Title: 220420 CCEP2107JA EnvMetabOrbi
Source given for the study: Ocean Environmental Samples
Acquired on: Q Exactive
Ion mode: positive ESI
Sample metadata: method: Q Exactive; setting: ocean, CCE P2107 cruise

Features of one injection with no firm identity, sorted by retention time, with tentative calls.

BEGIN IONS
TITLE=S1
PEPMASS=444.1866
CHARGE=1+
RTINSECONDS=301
409.1483 999
391.1382 742 C20H23O8+ (loss of 2 H2O + NH3)
363.1440 669 C19H23O7+ (loss of CH7NO3)
117.0547 645 C5H9O3+
101.0598 598 C5H9O2+
377.1236 575 C19H21O8+ (loss of CH9NO2)
331.1176 564 C18H19O6+
349.1286 559 C18H21O7+ (loss of C2H9NO3)
395.1349 557 C19H23O9+ (loss of CH7NO)
303.1230 476 C17H19O5+
345.1331 425 C19H21O6+ (loss of CH9NO4)
381.1560 408 C19H25O8+ (loss of CH5NO2)
427.1601 393 C20H27O10+ (loss of NH3)
391.1776 379
317.1390 368 C18H21O5+
89.0598 366 C4H9O2+
271.0969 351
285.1124 347 C17H17O4+
359.1127 345 C19H19O7+ (loss of CH11NO3)
289.1071 322
373.1244 307
317.1021 301 C17H17O6+
243.1020 298 C15H15O3+
257.1172 297
215.1068 286 C14H15O2+
313.1073 279 C18H17O5+
217.0861 267 C13H13O3+
373.1673 265
133.0862 263 C6H13O3+
321.1336 246 C17H21O6+
335.1130 244 C17H19O7+
231.1018 238 C14H15O3+
299.1281 235 C18H19O4+
367.1402 233 C18H23O8+ (loss of C2H7NO2)
345.1704 229
313.1440 226 C19H21O4+
END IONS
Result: C20H30NO10+; most likely C20H26O10 as [M+NH4]+. No structure assigned. (p = 0.97)

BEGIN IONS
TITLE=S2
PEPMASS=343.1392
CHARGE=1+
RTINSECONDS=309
193.0497 999 C10H9O4+
205.0861 355 C12H13O3+
326.1290 343
233.1180 300 C14H17O3+
219.1018 294 C13H15O3+
247.0959 273 C14H15O4+ (loss of C2H8O4)
265.1064 266 C14H17O5+ (loss of C2H6O3)
293.1024 264 C15H17O6+ (loss of CH6O2)
308.1186 253
147.0807 250 C10H11O+
233.0810 247 C13H13O4+
308.1558 240
163.0753 232 C10H11O2+
280.1239 226
119.0856 217 C9H11+
177.0914 197 C11H13O2+
159.0808 196 C11H11O+
165.0910 195 C10H13O2+
107.0857 191 C8H11+
251.0919 190 C13H15O5+ (loss of C3H8O3)
161.0962 188 C11H13O+
191.1069 188 C12H15O2+
326.1647 185
193.0865 184 C11H13O3+
325.1227 180
187.1116 176 C13H15O+
187.0758 175 C12H11O2+
109.0649 174 C7H9O+
145.1012 170 C11H13+
133.1013 170 C10H13+
191.0703 168 C11H11O3+
266.1059 167
173.0959 163 C12H13O+
167.0703 160 C9H11O3+
135.0804 160 C9H11O+
294.1008 160
END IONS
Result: Best ion formula, uncertain: C16H23O8+. (p = 0.81).
Structure candidates for C16H22O8 [M+H]+, most likely first: CCC1=CC(C(=O)O)C(C(=O)O)CC1C(CC(=O)OC)C(=O)OC (0.12) | CCC1=CC(C(CC(=O)OC)C(=O)OC)CC(C(=O)O)C1C(=O)O (0.06) | COC(=O)CC(C(=O)OC)C1(C)CC(C(=O)O)C(C(=O)O)C=C1C (0.04) | something else (0.78)

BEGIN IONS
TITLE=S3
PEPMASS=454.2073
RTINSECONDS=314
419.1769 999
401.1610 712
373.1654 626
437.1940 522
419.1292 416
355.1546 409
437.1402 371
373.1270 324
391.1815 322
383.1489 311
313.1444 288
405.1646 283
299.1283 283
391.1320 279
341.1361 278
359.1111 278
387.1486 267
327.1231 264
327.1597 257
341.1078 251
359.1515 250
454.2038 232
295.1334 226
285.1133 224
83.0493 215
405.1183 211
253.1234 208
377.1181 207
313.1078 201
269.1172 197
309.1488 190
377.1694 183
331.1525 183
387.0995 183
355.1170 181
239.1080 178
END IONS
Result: Best ion formula, uncertain: C22H32NO9+. The call may need more than this one scan.

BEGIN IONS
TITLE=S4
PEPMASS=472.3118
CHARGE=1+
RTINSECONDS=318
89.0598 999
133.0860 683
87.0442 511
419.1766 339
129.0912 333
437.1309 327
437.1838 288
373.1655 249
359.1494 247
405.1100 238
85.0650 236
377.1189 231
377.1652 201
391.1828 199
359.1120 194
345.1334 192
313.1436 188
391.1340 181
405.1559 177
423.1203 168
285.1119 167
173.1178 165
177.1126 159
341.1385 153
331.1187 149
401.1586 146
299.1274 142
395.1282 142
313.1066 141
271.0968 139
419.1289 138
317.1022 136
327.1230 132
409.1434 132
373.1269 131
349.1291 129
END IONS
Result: Low-mass fragments fit 173.1178 C9H17O3+, 133.0860 C6H13O3+, 129.0912 C7H13O2+, 89.0598 C4H9O2+, 87.0442 C4H7O2+, 85.0650 C5H9O+.

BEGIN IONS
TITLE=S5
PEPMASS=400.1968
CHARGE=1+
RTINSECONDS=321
365.1602 999 C19H25O7+ (loss of H2O + NH3)
215.1670 712 C15H21N+•
347.1492 676 C19H23O6+ (loss of 2 H2O + NH3)
319.1543 549 C18H23O5+ (loss of CH7NO3)
365.1223 514
383.1717 404 C19H27O8+ (loss of NH3)
305.1386 404 C17H21O5+ (loss of C2H9NO3)
383.1330 392
287.1279 392 C17H19O4+
333.1338 378 C18H21O6+ (loss of CH9NO2)
337.1284 369 C17H21O7+ (loss of C2H9NO)
301.1437 363 C18H21O4+ (loss of CH9NO4)
351.1071 345
319.1177 336 C17H19O6+ (loss of C2H11NO2)
305.1024 328 C16H17O6+ (loss of C3H13NO2)
337.1649 309 C18H25O6+ (loss of CH5NO2)
259.1330 295 C16H19O3+
245.1179 269
351.1451 269 C18H23O7+ (loss of CH7NO)
329.1386 258 C19H21O5+ (loss of H9NO3)
200.1433 256 C14H18N+
231.1019 256
315.1230 254 C18H19O5+ (loss of CH11NO3)
259.0968 238
133.1012 231 C10H13+
273.1486 228 C17H21O3+
245.0810 228
291.1232 228 C16H19O5+
333.0966 222
323.1128 221 C16H19O7+ (loss of C3H11NO)
273.1124 219 C16H17O4+
241.1229 212 C16H17O2+
217.0866 201 C13H13O3+
277.1070 197
217.1225 193 C14H17O2+
347.1121 190
END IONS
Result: Ion formula C19H30NO8+; adduct and structure open. A better scan would help confirm this. (p = 0.97)

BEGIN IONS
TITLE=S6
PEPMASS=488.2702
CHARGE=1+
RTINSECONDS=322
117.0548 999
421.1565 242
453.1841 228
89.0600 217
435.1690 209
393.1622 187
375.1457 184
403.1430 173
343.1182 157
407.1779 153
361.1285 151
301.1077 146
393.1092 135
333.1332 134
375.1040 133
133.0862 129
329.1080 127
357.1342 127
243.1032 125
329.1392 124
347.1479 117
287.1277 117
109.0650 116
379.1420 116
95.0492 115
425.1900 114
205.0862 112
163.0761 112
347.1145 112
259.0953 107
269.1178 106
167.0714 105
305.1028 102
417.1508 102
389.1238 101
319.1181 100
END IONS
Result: [M+NH4]+ of C20H38O12; best candidate, uncertain: O=C(O)CCOCCOCCOCCOCCOCCOCCOCCOCCC(=O)O. Much of the strong signal is not assigned to this ion.

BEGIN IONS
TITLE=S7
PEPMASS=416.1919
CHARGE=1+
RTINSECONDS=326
245.1017 999 C11H17O6+
155.0704 682 C8H11O3+
381.1545 572 C19H25O8+ (loss of H2O + NH3)
363.1438 414 C19H23O7+ (loss of 2 H2O + NH3)
137.0598 371 C8H9O2+
195.0652 369 C10H11O4+
349.1287 360 C18H21O7+ (loss of CH9NO2)
303.1228 335 C17H19O5+
321.1335 316 C17H21O6+ (loss of C2H9NO3)
335.1494 304 C18H23O6+ (loss of CH7NO3)
227.0907 303 C11H15O5+
367.1393 272 C18H23O8+ (loss of CH7NO)
167.0706 270 C9H11O3+
111.0442 250 C6H7O2+
399.1690 234
331.1180 229 C18H19O6+ (loss of CH11NO3)
289.1073 228 C16H17O5+
275.1279 219 C16H19O4+
213.0751 203 C10H13O5+
261.1125 202
317.1388 202 C18H21O5+ (loss of CH9NO4)
353.1601 192 C18H25O7+ (loss of CH5NO2)
243.1021 189
339.1442 180 C17H23O7+ (loss of C2H7NO2)
307.1176 163 C16H19O6+
321.0966 163 C16H17O7+ (loss of C3H13NO2)
109.0649 155 C7H9O+
271.0966 155 C16H15O4+
149.0598 155 C9H9O2+
335.1125 153 C17H19O7+ (loss of C2H11NO2)
247.0964 151
257.1175 151 C16H17O3+
215.1072 150 C14H15O2+
285.1126 148 C17H17O4+
81.0701 142 C6H9+
219.1021 141 C13H15O3+
END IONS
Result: C19H30NO9+; most likely C19H26O9 as [M+NH4]+. No structure assigned. (p = 0.89)

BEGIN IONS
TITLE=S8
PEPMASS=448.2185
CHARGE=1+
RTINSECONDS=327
193.0497 999 C10H9O4+
237.0759 127 C12H13O5+
149.0235 100 C8H5O3+
89.0598 45 C4H9O2+
281.1019 38
133.0860 26
END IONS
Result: [M+NH4]+ of C20H30O10; a weak lead is O=C(OCCOCCOCCO)c1ccc(C(=O)OCCOCCOCCO)cc1 or something close to it. (p = 0.51).
Structure candidates for C20H30O10 [M+NH4]+, most likely first: O=C(OCCOCCOCCO)c1ccc(C(=O)OCCOCCOCCO)cc1 (0.18) | O=C(OCCOCCOCCO)c1ccccc1C(=O)OCCOCCOCCO (0.15) | something else (0.67)

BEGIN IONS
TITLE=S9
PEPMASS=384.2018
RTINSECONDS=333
349.1280 999
349.1653 980 C19H25O6+ (loss of H2O + NH3)
367.1384 730
331.1542 662 C19H23O5+ (loss of 2 H2O + NH3)
321.1332 637 C17H21O6+ (loss of C2H9NO)
367.1766 615 C19H27O7+ (loss of NH3)
303.1592 604 C18H23O4+ (loss of CH7NO3)
303.1229 516 C17H19O5+ (loss of C2H11NO2)
335.1124 460
289.1072 429 C16H17O5+ (loss of C3H13NO2)
321.1701 365 C18H25O5+ (loss of CH5NO2)
275.1281 361 C16H19O4+
289.1437 351 C17H21O4+ (loss of C2H9NO3)
331.1172 345
285.1485 338 C18H21O3+ (loss of CH9NO4)
243.1019 329
307.1177 300 C16H19O6+ (loss of C3H11NO)
317.1023 294
261.1125 293
243.1383 291 C16H19O2+
271.0970 285 C16H15O4+
257.1175 280 C16H17O3+
229.1226 276
271.1328 272 C17H19O3+
335.1502 272 C18H23O6+ (loss of CH7NO)
215.1071 235
203.1066 235 C13H15O2+
247.0962 229
201.0913 224 C13H13O2+
317.1388 210 C18H21O5+ (loss of CH9NO2)
257.1539 204 C17H21O2+
313.1437 200 C19H21O4+ (loss of H9NO3)
285.1125 194 C17H17O4+ (loss of C2H13NO3)
245.1181 194
229.0872 187
173.0962 186 C12H13O+
END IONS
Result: C19H30NO7+; most likely C19H26O7 as [M+NH4]+. No structure assigned. (p = 0.99)

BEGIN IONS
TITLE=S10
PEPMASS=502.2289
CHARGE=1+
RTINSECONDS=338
193.0497 999 C10H9O4+
117.0548 376 C5H9O3+
99.0441 247 C5H7O2+
87.0442 197 C4H7O2+
149.0236 181 C8H5O3+
435.1181 147
474.2319 120
467.1449 120
389.1174 115
502.2214 112
407.1295 111
421.1504 109 C21H25O9+ (loss of C2H11NO2)
417.1588 103
389.1655 100
449.1856 96
329.1015 94
453.1303 94
131.0706 92 C6H11O3+
403.1366 92
361.1295 92
375.1476 91
167.0706 90 C9H11O3+
357.1335 89 C20H21O6+
343.1182 89
127.0756 87 C7H11O2+
301.1071 84
431.1706 84 C23H27O8+ (loss of H9NO3)
115.0755 82 C6H11O2+
215.1069 81 C14H15O2+
175.0759 81 C11H11O2+
393.1176 80
243.1019 79 C15H15O3+
311.1273 78
217.0860 76 C13H13O3+
375.1076 75
89.0598 74 C4H9O2+
END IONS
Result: Best ion formula, uncertain: C23H36NO11+. (p = 0.79)

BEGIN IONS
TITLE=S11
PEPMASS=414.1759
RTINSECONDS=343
379.1763 999
379.1381 970 C19H23O8+ (loss of H2O + NH3)
361.1650 853
319.1177 852 C17H19O6+ (loss of C2H9NO3)
351.1440 753 C18H23O7+ (loss of CH5NO2)
397.1488 743 C19H25O9+ (loss of NH3)
365.1230 737 C18H21O8+ (loss of CH7NO)
333.1702 701
333.1331 618 C18H21O6+ (loss of CH7NO3)
301.1070 559 C17H17O5+
347.1122 539 C18H19O7+ (loss of CH9NO2)
301.1437 531 C18H21O4+
337.1287 515 C17H21O7+ (loss of C2H7NO2)
291.1230 488 C16H19O5+
315.1590 481
347.1492 480
273.1122 474 C16H17O4+
231.1018 462 C14H15O3+
259.0967 453
319.1543 420 C18H23O5+ (loss of CH5NO4)
89.0598 419 C4H9O2+
287.1277 406 C17H19O4+
245.1174 399 C15H17O3+
361.1270 387
305.1387 387 C17H21O5+
305.1023 371 C16H17O6+
287.0916 367 C16H15O5+
397.1878 354
229.1227 349 C15H17O2+
259.1330 341 C16H19O3+
329.1389 331
365.1607 329
227.1074 317 C15H15O2+
215.1072 315 C14H15O2+
343.1547 304
277.1075 297 C15H17O5+
END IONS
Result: C19H28NO9+; most likely C19H24O9 as [M+NH4]+. No structure assigned. (p = 1.00)

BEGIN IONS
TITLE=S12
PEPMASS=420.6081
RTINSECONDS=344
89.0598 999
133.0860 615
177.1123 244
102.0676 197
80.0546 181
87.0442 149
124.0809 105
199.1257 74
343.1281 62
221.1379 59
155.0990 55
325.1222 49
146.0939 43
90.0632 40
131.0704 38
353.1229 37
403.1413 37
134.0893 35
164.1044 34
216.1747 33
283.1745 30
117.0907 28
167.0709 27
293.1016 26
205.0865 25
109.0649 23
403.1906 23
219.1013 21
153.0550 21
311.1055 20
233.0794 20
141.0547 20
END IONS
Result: Low-mass fragments fit 133.0860 C6H13O3+, 89.0598 C4H9O2+, 87.0442 C4H7O2+.

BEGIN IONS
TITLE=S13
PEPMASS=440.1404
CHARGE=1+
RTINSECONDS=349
103.0391 999 C4H7O3+
113.0235 593 C5H5O3+
163.0604 295 C6H11O5+
131.0341 169 C5H7O4+
405.1547 126
243.0499 126 C10H11O7+
423.1625 96
345.1336 71
359.1491 65
387.1817 61
89.0599 58 C4H9O2+
327.1232 54
85.0287 54 C4H5O2+
377.1603 54
405.1939 54
373.1291 53
391.1396 52
299.1284 46
363.1456 45
387.1425 44
313.1440 43
317.1392 38
257.1177 37
261.0603 36
149.0448 36
422.1694 35
99.0440 35
285.1125 34
331.1548 34
271.1333 34
341.1407 33
313.1076 32
341.1730 32
369.1707 30
359.1871 30
133.0861 29
END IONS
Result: C16H26NO13+; most likely C16H22O13 as [M+NH4]+. No structure assigned. (p = 0.89)

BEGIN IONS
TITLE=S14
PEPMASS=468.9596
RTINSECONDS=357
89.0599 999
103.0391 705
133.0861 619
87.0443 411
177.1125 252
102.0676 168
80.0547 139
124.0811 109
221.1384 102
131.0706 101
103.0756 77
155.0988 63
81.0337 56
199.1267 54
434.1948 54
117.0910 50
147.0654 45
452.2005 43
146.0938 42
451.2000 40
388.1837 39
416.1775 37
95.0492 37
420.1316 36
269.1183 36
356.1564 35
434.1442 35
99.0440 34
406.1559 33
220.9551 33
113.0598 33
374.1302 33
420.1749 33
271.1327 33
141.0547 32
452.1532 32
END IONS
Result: Low-mass fragments fit 133.0861 C6H13O3+, 131.0706 C6H11O3+, 117.0910 C6H13O2+, 103.0756 C5H11O2+, 103.0391 C4H7O3+, 89.0599 C4H9O2+, 87.0443 C4H7O2+, 81.0337 C5H5O+.

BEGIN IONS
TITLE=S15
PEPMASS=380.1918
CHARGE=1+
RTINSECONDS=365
87.0442 999 C4H7O2+
155.0703 728 C8H11O3+
173.0811 404 C8H13O4+
259.1175 262 C12H19O6+
191.0915 259 C8H15O5+
105.0547 187 C4H9O3+
363.1819 176
363.1441 162
345.1700 161
277.1284 121 C12H21O7+
345.1338 113
327.1599 66
317.1390 61
317.1756 60
299.1646 55
348.1454 54
241.1044 49
299.1278 48
327.1234 46
362.1605 39
303.1237 36
331.1181 33
285.1489 33
229.1225 32
215.1058 32
257.1547 31
303.1599 30
243.1390 30
171.1167 29
281.1534 28
285.1129 28
243.1021 27
302.1422 27
288.1260 26
320.1514 26
201.0915 25
END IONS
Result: [M+NH4]+ of C16H26O9; best candidate, uncertain: CC(O)CC(=O)OC(C)CC(=O)OC(C)CC(=O)OC(C)CC(=O)O. (p = 0.69).
Structure candidates for C16H26O9 [M+NH4]+, most likely first: CC(O)CC(=O)OC(C)CC(=O)OC(C)CC(=O)OC(C)CC(=O)O (0.69) | something else (0.31)
